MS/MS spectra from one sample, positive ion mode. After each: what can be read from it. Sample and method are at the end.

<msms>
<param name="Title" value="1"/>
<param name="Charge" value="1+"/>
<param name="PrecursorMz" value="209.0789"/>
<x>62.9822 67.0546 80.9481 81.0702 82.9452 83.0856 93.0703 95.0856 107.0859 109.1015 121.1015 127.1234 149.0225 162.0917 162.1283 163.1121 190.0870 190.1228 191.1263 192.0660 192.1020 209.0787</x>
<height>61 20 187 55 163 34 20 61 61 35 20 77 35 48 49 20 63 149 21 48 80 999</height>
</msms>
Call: Small ions: 109.1015 C8H13+, 107.0859 C8H11+, 95.0856 C7H11+, 93.0703 C7H9+, 83.0856 C6H11+, 81.0702 C6H9+, 67.0546 C5H7+. tR 776 s.

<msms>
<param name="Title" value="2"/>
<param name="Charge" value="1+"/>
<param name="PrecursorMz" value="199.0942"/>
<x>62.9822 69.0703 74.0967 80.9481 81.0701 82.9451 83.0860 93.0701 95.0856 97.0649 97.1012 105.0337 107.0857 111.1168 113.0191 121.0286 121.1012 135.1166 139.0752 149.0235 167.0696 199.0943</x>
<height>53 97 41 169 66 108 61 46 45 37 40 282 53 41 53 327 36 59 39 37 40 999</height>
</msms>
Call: Small ions: 97.1012 C7H13+, 83.0860 C6H11+, 69.0703 C5H9+. tR 776 s.

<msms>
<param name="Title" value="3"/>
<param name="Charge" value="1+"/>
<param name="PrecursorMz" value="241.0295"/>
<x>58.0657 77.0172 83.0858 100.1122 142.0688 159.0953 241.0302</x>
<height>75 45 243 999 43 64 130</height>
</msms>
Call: Composition C12H10NaO2S+; not identified further. Another ion of the same compound would help confirm this. tR 777 s.

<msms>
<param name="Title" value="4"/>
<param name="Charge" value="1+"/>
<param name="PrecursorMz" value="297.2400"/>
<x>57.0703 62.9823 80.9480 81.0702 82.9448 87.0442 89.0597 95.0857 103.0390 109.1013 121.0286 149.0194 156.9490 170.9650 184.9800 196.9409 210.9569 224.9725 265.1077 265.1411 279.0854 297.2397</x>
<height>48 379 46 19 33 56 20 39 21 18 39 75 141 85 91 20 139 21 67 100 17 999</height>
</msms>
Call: Small ions: 95.0857 C7H11+, 89.0597 C4H9O2+, 87.0442 C4H7O2+, 81.0702 C6H9+, 57.0703 C4H9+. tR 777 s.

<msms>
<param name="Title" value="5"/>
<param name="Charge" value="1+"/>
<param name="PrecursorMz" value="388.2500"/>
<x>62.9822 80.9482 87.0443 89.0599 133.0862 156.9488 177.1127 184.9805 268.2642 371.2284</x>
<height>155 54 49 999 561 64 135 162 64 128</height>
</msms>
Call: Tentative formulas, best first: C20H38NO4S+, score 0.09. Small ions: 89.0599 C4H9O2+. tR 777 s.

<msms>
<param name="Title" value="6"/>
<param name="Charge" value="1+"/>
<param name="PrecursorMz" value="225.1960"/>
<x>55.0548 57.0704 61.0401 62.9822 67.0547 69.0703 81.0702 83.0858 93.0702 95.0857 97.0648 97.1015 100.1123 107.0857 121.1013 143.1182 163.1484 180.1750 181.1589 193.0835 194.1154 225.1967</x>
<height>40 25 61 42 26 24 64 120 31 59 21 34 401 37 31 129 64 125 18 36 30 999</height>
<assignment>"C4H7+ loss of C9H18N2O" "C4H9+ loss of C9H16N2O" "" "" "C5H7+ loss of C8H18N2O" "C5H9+ loss of C8H16N2O" "C6H9+ loss of C7H16N2O" "C6H11+ loss of C7H14N2O" "C7H9+ loss of C6H16N2O" "C7H11+ loss of C6H14N2O" "C6H9O+ loss of C7H16N2" "C7H13+ loss of C6H12N2O" "C6H14N+ loss of C7H11NO" "C8H11+ loss of C5H14N2O" "C9H13+ loss of C4H12N2O" "C7H15N2O+ loss of C6H10" "C12H19+ loss of CH6N2O" "C12H22N+ loss of CH3NO" "C12H21O+ loss of CH4N2" "" "" "precursor"</assignment>
</msms>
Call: Tentatively Dicyclohexylurea, O=C(NC1CCCCC1)NC1CCCCC1 or a related isomer (C13H24N2O, [M+H]+). Confidence 0.69. tR 778 s.
Possible structures for C13H24N2O [M+H]+ (probability): Dicyclohexylurea, O=C(NC1CCCCC1)NC1CCCCC1 37% | something else 63%

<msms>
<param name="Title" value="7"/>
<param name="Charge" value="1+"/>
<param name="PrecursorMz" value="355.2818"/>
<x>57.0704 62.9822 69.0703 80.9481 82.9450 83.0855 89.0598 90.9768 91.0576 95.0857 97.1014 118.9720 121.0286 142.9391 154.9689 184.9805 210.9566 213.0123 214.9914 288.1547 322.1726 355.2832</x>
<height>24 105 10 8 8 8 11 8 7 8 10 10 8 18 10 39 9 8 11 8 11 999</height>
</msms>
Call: Small ions: 97.1014 C7H13+, 95.0857 C7H11+, 89.0598 C4H9O2+, 83.0855 C6H11+, 69.0703 C5H9+, 57.0704 C4H9+. tR 778 s.

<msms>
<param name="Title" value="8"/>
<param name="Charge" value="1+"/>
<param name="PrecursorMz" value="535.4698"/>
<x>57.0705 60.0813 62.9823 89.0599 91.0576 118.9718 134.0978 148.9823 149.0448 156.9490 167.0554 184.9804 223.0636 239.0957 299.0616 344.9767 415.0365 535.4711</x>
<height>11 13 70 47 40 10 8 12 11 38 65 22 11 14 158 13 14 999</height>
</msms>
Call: Reads as siloxane background ion. Confidence 0.95. tR 778 s.

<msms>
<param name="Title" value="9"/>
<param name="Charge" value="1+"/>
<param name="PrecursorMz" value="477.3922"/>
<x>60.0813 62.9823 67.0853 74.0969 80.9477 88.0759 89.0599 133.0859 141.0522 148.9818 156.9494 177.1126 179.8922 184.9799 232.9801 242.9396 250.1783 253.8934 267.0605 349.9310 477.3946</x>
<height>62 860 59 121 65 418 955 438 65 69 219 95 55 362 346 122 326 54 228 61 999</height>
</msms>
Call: Small ions: 89.0599 C4H9O2+, 88.0759 C4H10NO+, 74.0969 C4H12N+, 60.0813 C3H10N+. tR 779 s.

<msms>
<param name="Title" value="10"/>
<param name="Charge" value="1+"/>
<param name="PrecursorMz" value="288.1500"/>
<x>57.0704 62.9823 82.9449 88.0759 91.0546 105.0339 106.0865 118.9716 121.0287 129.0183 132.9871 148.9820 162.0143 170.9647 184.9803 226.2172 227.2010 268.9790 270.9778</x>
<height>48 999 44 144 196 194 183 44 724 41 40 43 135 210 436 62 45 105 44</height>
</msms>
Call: Small ions: 91.0546 C7H7+, 88.0759 C4H10NO+. tR 780 s.

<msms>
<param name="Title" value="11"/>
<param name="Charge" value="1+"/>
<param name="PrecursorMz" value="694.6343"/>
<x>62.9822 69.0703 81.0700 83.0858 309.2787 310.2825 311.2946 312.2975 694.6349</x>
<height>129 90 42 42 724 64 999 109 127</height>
<assignment>"" "C5H9+" "C6H9+" "C6H11+" "C20H37O2+" "" "C20H39O2+" "" "precursor"</assignment>
</msms>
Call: Tentative composition C43H84NO5+. Confidence 0.59. tR 780 s.
Possible structures for C43H84NO5 [M]+ (probability): CCCCCCCCC=CCCCCCCCC(=O)OCC[N+](C)(CCO)CCOC(=O)CCCCCCCCCCCCCCCCC 48% | something else 52%

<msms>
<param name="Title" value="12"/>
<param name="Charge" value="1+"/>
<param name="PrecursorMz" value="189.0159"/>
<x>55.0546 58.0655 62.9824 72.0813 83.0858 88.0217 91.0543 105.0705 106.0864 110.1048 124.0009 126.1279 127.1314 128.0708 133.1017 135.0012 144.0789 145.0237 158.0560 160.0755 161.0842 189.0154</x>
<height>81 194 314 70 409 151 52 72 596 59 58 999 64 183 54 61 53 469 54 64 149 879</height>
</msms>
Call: No annotation. tR 780 s.

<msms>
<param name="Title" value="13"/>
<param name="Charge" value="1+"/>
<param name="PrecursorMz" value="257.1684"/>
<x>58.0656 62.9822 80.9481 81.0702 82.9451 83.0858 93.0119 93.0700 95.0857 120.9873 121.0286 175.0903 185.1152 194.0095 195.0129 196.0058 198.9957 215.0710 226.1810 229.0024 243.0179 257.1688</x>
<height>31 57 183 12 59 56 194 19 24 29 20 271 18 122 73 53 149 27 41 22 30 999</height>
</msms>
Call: Tentative composition C13H25N2OS+. tR 781 s.

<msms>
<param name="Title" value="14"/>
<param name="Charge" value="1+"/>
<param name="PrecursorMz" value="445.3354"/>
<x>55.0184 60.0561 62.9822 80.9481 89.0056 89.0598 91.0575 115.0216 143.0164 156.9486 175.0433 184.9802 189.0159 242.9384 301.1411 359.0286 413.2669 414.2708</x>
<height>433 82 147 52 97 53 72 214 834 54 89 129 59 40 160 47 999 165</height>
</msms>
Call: Small ions: 89.0598 C4H9O2+, 55.0184 C3H3O+. tR 781 s.

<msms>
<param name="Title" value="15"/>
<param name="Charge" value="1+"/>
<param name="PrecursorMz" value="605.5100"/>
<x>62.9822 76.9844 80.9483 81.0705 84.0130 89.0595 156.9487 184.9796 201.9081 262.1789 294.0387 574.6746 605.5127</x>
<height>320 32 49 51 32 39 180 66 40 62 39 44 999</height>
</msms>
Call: Small ions: 89.0595 C4H9O2+, 81.0705 C6H9+. tR 782 s.

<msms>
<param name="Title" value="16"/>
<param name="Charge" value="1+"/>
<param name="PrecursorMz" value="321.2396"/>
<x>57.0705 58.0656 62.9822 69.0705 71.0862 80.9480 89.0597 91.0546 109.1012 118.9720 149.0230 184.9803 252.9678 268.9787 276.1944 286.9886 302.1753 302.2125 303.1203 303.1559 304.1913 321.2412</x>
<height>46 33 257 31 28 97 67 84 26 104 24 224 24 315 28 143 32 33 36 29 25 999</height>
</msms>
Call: Tentative composition C18H34NaO3+. The call may need more than this one scan. tR 782 s.

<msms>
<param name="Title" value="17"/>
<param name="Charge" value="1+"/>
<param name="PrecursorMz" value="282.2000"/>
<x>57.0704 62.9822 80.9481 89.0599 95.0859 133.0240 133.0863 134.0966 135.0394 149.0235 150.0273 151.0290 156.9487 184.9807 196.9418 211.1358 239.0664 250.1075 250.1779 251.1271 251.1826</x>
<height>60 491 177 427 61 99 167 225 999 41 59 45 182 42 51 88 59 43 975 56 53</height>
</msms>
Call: Small ions: 134.0966 C9H12N+, 95.0859 C7H11+, 57.0704 C4H9+. tR 782 s.

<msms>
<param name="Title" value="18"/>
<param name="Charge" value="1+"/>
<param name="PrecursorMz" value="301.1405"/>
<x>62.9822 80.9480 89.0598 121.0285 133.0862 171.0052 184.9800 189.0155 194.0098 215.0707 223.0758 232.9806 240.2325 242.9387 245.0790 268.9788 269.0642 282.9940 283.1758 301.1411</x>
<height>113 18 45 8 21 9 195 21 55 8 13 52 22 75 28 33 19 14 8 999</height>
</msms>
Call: Likely formula C16H22O4 ([M+Na]+, ion C16H22NaO4+). tR 783 s.

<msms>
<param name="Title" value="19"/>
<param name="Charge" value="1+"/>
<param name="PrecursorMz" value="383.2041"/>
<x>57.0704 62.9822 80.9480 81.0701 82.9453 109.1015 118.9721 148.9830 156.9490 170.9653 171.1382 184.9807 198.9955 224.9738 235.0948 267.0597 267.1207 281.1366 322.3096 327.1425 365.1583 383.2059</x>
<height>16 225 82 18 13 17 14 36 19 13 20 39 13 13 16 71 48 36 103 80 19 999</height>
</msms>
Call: Mass differences fit C4H8 to 327.1425. Small ions: 109.1015 C8H13+, 81.0701 C6H9+, 57.0704 C4H9+. tR 783 s.

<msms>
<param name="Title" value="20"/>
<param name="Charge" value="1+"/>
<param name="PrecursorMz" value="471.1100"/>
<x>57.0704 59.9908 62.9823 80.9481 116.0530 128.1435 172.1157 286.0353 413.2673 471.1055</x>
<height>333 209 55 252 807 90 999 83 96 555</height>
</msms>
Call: Small ions: 128.1435 C8H18N+, 57.0704 C4H9+. tR 784 s.

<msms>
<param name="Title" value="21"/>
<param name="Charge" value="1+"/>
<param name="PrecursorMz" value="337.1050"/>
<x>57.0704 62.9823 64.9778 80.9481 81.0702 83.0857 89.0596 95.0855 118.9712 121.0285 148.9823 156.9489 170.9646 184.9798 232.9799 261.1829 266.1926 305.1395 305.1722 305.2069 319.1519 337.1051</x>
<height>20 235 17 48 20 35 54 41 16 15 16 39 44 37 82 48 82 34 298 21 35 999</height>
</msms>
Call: Tentative composition C18H18NaO5+. The call may need more than this one scan. tR 785 s.

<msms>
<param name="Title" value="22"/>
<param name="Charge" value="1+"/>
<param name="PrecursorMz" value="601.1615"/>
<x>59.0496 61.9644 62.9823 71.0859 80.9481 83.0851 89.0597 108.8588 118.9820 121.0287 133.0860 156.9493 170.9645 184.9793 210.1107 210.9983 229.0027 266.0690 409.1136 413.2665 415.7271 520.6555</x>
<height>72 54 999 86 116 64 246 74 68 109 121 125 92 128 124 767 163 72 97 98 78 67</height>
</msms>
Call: Small ions: 89.0597 C4H9O2+, 83.0851 C6H11+, 71.0859 C5H11+, 59.0496 C3H7O+. tR 786 s.

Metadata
Acquired on: Q Exactive
Run type: blank
Method: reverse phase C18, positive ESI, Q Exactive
Study: ABX 3D Mouse Plates 1-16
MassIVE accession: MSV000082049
